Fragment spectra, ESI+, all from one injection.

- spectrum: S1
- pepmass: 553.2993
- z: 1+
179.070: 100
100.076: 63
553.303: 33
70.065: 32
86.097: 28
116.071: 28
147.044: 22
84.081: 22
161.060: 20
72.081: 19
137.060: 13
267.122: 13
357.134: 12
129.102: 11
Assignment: Fragments with one fitting formula: 116.071 C5H10NO2+, 86.097 C5H12N+, 70.065 C4H8N+. Often a marker: 86.097 (leucine or isoleucine immonium), 70.065 (proline immonium); isomers are possible. Retention 2.2 min.

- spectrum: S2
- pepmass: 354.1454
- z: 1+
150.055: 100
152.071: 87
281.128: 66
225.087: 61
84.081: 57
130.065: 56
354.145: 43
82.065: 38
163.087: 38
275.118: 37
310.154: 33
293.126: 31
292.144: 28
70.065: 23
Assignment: Ion C19H20N3O4+, likely [M+H]+ of C19H19N3O4; structure open. Confidence 0.85. Retention 2.1 min.
Structure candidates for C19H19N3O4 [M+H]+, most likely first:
46% Cc1ncc(CO)c(C2NC(C(=O)O)Cc3c2[nH]c2ccccc32)c1O
9% Cc1ncc(CO)c(C=NC(Cc2c[nH]c3ccccc23)C(=O)O)c1O
3% O=C(O)C1=CC(=CC=NC(Cc2c[nH]c3ccccc23)C(=O)O)CCN1
42% not listed

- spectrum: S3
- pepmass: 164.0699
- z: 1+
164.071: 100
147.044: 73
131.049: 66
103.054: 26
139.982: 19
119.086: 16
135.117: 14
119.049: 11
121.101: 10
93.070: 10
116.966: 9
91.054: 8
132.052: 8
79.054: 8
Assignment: Composition C9H10NO2+; not identified further. Retention 2.2 min.

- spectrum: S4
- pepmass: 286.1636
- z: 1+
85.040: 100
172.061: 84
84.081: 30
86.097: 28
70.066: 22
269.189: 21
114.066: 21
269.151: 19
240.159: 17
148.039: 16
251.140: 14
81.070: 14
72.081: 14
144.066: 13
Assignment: Mass differences fit CH2O2 to 240.159. Fragments with one fitting formula: 86.097 C5H12N+, 85.040 C3H5N2O+, 84.081 C5H10N+. Often a marker: 86.097 (leucine or isoleucine immonium), 84.081 (lysine or pipecolate immonium); isomers are possible. Retention 2.1 min.

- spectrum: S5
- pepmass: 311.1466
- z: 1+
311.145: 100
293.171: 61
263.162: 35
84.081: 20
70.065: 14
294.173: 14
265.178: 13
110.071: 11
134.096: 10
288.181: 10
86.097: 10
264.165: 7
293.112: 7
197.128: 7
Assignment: Fragments with one fitting formula: 134.096 C9H12N+, 84.081 C5H10N+, 70.065 C4H8N+. Often a marker: 84.081 (lysine or pipecolate immonium), 70.065 (proline immonium); isomers are possible. Retention 2.1 min.

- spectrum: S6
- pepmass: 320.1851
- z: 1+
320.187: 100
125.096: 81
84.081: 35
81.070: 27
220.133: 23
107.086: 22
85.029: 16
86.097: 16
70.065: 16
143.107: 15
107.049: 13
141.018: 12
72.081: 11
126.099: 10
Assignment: Ion formula probably C18H26NO4+. Confidence 0.64. Retention 2.1 min.

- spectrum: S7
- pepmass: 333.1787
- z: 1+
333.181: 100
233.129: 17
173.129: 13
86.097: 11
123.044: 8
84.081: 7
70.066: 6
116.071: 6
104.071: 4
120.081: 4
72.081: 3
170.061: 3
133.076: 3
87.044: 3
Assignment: Ion formula probably C18H25N2O4+. Confidence 0.54. Retention 2.1 min.

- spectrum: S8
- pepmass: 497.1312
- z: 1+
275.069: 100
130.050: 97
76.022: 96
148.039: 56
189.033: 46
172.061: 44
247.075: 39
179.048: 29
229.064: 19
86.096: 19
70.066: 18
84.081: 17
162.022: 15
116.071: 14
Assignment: Ion C20H25N4O9S+, likely [M+H]+ of C20H24N4O9S; structure open. Confidence 0.81. Retention 2.2 min.
Structure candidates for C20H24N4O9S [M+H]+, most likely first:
17% CC(=O)NC(CCC(=O)NC(CSC(=O)c1ccccc1NC=O)C(=O)NCC(=O)O)C(=O)O (in silico)
83% not listed

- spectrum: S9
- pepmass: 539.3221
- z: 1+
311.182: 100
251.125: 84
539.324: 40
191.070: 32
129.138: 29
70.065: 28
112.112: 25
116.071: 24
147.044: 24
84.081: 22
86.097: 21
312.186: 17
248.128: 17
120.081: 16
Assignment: Ion C30H43N4O5+, likely [M+H]+ of C30H42N4O5; structure open. This scan alone may not settle the call. Confidence 0.76. Retention 2.2 min.

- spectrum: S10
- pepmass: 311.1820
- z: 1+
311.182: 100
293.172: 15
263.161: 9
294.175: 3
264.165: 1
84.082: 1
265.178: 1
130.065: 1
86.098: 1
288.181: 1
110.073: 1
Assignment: Ion formula probably C15H28NaO5+. Confidence 0.58. Retention 2.1 min.

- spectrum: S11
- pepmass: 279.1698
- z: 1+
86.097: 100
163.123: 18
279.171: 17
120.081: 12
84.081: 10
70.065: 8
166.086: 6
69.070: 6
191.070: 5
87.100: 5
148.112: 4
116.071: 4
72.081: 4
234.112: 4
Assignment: Ion C15H23N2O3+, likely [M+H]+ of C15H22N2O3; structure open. Likely class: Carboxylic acids and derivatives. This scan alone may not settle the call. Confidence 0.93. Retention 2.1 min.
Structure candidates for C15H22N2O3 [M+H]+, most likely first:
19% H-Ile-Phe, CCC(C)C(N)C(=O)NC(Cc1ccccc1)C(=O)O
7% H-Leu-Phe-OH, CC(C)CC(N)C(=O)NC(Cc1ccccc1)C(=O)O
74% not listed

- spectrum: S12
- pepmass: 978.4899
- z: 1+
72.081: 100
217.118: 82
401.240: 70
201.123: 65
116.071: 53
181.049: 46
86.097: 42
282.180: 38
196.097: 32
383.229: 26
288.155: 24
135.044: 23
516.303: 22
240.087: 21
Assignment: Fragments with one fitting formula: 116.071 C5H10NO2+, 86.097 C5H12N+, 72.081 C4H10N+. Often a marker: 86.097 (leucine or isoleucine immonium); isomers are possible. Retention 2.2 min.

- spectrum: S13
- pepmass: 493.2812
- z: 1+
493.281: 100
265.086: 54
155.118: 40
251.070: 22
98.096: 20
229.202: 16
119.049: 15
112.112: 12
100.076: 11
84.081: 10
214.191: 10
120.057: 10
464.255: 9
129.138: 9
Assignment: Tentatively O=C1C2c3cc(ccc3OC2c2ccc(O)cc2)C2CC(O)=NCCCN1CCCCNCCCN2 or a related isomer (C28H36N4O4, [M+H]+). Confidence 0.51. Retention 2.1 min.
Structure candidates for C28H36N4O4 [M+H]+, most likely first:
35% O=C1C2c3cc(ccc3OC2c2ccc(O)cc2)C2CC(O)=NCCCN1CCCCNCCCN2
12% O=C1CC2NCCCNCCCCN(CCCN1)C(=O)C=Cc1ccc(O)c(c1)Oc1ccc2cc1
11% O=C1CC2NCCCNCCCCN(CCCN1)C(=O)C1c3c(cccc32)OC1c1ccc(O)cc1
6% O=C1CC2NCCCCNCCCN(CCCN1)C(=O)C1c3cc2ccc3OC1c1ccc(O)cc1
36% not listed

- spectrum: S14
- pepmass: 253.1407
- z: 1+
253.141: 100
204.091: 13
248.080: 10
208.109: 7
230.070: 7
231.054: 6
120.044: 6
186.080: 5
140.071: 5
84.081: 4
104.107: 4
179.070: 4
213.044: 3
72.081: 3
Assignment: Fragments with one fitting formula: 104.107 C5H14NO+, 84.081 C5H10N+, 72.081 C4H10N+. Often a marker: 104.107 (choline), 84.081 (lysine or pipecolate immonium); isomers are possible. Retention 2.2 min.

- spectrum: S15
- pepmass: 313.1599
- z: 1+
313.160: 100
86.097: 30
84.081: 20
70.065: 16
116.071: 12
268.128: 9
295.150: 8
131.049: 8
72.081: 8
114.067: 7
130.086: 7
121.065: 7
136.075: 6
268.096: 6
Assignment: Candidate ion formulas, none certain: C11H25N2O8+ (88% of fragment height). Mass differences fit H2O to 295.150. Fragments with one fitting formula: 86.097 C5H12N+, 84.081 C5H10N+, 70.065 C4H8N+. Often a marker: 86.097 (leucine or isoleucine immonium), 84.081 (lysine or pipecolate immonium), 70.065 (proline immonium); isomers are possible. Retention 2.1 min.

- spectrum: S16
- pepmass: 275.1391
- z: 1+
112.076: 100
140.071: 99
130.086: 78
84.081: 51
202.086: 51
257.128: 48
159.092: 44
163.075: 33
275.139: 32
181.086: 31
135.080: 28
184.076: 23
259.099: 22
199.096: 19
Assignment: Ion C15H19N2O3+, likely [M+H]+ of C15H18N2O3; structure open. This scan alone may not settle the call. Confidence 0.88. Retention 2.0 min.

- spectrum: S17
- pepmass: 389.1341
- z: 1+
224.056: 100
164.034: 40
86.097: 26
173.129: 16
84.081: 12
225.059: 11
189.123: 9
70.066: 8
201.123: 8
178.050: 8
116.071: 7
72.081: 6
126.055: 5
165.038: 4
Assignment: Ion C19H21N2O7+, likely [M+H]+ of C19H20N2O7; structure open. This scan alone may not settle the call. Confidence 0.86. Retention 2.1 min.

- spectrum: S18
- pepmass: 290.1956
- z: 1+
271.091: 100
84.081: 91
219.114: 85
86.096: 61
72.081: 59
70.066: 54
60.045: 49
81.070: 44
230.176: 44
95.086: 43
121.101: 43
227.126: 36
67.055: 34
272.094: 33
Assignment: Mass differences fit C2H4O2 to 230.176. Fragments with one fitting formula: 86.096 C5H12N+, 84.081 C5H10N+, 72.081 C4H10N+. Often a marker: 86.096 (leucine or isoleucine immonium), 84.081 (lysine or pipecolate immonium); isomers are possible. Retention 2.2 min.

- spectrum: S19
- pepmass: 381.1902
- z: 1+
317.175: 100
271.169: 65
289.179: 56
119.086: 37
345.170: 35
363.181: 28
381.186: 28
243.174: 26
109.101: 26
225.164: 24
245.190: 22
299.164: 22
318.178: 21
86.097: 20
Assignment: Mass differences fit H2O to 363.181, 2 H2O to 345.170, CH2O2 + H2O to 317.175. Fragments with one fitting formula: 119.086 C9H11+, 109.101 C8H13+, 86.097 C5H12N+. Often a marker: 86.097 (leucine or isoleucine immonium); isomers are possible. Retention 2.2 min.

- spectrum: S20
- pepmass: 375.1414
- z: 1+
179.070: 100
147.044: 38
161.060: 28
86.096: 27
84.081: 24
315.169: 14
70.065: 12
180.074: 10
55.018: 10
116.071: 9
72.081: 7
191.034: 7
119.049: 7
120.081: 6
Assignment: Fragments with one fitting formula: 86.096 C5H12N+, 84.081 C5H10N+, 70.065 C4H8N+. Often a marker: 86.096 (leucine or isoleucine immonium), 84.081 (lysine or pipecolate immonium); isomers are possible. Retention 2.2 min.

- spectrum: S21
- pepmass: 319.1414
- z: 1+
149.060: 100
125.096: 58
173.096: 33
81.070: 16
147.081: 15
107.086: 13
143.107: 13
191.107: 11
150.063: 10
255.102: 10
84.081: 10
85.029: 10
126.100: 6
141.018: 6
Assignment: Fragments with one fitting formula: 125.096 C8H13O+, 107.086 C8H11+, 81.070 C6H9+. Retention 2.1 min.

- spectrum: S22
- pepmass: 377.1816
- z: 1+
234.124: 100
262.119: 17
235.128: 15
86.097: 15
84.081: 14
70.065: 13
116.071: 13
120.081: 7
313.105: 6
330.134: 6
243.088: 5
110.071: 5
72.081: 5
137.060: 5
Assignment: Tentatively Asn-Phe-Pro, NC(=O)CC(N)C(=O)NC(Cc1ccccc1)C(=O)N1CCCC1C(=O)O or a related isomer (C18H24N4O5, [M+H]+). Confidence 0.52. Retention 2.1 min.
Structure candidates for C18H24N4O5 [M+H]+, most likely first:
41% Asn-Phe-Pro, NC(=O)CC(N)C(=O)NC(Cc1ccccc1)C(=O)N1CCCC1C(=O)O
11% Phe-Asn-Pro, NC(=O)CC(NC(=O)C(N)Cc1ccccc1)C(=O)N1CCCC1C(=O)O
7% NCC(=O)NCC(=O)NC(Cc1ccccc1)C(=O)N1CCCC1C(=O)O
41% not listed

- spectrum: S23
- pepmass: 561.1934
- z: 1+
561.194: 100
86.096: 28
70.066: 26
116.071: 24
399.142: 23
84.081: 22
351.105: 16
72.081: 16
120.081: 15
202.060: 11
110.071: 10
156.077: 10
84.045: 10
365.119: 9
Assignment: Mass differences fit C6H10O5 to 399.142. Fragments with one fitting formula: 116.071 C5H10NO2+, 86.096 C5H12N+, 70.066 C4H8N+. Often a marker: 86.096 (leucine or isoleucine immonium), 70.066 (proline immonium); isomers are possible. Retention 2.1 min.

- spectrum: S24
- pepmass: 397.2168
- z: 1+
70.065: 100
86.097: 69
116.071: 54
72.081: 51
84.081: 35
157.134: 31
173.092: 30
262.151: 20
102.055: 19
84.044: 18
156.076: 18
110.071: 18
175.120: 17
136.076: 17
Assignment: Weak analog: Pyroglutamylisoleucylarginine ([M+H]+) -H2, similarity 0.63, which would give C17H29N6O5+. Fragments with one fitting formula: 116.071 C5H10NO2+, 86.097 C5H12N+, 70.065 C4H8N+. Often a marker: 86.097 (leucine or isoleucine immonium), 70.065 (proline immonium); isomers are possible. Retention 2.2 min.

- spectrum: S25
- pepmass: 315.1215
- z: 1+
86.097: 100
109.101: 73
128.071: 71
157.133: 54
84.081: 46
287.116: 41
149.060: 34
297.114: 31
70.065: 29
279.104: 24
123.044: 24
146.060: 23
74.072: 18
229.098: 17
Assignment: Reads as calcium adduct ion (CaC12H23N2O5+). Confidence 0.58. Retention 2.2 min.

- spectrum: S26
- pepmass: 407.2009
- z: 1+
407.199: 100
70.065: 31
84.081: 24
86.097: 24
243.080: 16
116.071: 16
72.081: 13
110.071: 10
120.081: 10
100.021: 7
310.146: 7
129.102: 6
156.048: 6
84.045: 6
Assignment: Ion formula probably C16H28N6NaO5+. The call may need more than this one scan. Confidence 0.63. Retention 2.1 min.

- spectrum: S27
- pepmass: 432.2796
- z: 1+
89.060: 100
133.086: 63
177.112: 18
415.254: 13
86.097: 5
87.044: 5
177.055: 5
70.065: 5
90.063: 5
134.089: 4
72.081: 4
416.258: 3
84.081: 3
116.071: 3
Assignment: Likely Nonaethylene glycol, OCCOCCOCCOCCOCCOCCOCCOCCOCCO (C18H38O10, [M+NH4]+). Confidence 0.86. Retention 2.1 min.
Structure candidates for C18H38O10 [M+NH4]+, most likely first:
86% Nonaethylene glycol, OCCOCCOCCOCCOCCOCCOCCOCCOCCO
14% not listed

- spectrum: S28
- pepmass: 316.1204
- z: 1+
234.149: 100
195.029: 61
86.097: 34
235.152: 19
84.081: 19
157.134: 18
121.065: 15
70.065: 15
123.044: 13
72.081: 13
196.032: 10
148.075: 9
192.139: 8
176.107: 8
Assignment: Candidate ion formulas, none certain: C14H22NO5S+ (76% of fragment height). Fragments with one fitting formula: 86.097 C5H12N+, 84.081 C5H10N+, 70.065 C4H8N+. Often a marker: 86.097 (leucine or isoleucine immonium), 84.081 (lysine or pipecolate immonium); isomers are possible. Retention 2.1 min.

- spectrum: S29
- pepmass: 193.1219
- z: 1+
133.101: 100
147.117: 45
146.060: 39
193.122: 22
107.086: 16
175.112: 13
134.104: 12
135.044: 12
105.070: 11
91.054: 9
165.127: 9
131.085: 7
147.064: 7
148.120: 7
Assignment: Likely Jasmonic acid, CCC=CCC1C(=O)CCC1CC(=O)O (C12H18O3, [M+H-H2O]+). Confidence 0.74. Retention 2.2 min.
Structure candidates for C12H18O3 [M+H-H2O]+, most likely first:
74% Jasmonic acid, CCC=CCC1C(=O)CCC1CC(=O)O
26% not listed

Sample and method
Sample origin: Mus musculus
Instrument: Q Exactive
Study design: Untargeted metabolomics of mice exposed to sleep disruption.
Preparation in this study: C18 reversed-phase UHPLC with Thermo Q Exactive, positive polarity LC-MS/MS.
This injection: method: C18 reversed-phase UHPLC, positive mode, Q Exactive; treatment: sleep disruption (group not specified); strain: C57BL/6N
Data set: ONR MouseStudy
Accession: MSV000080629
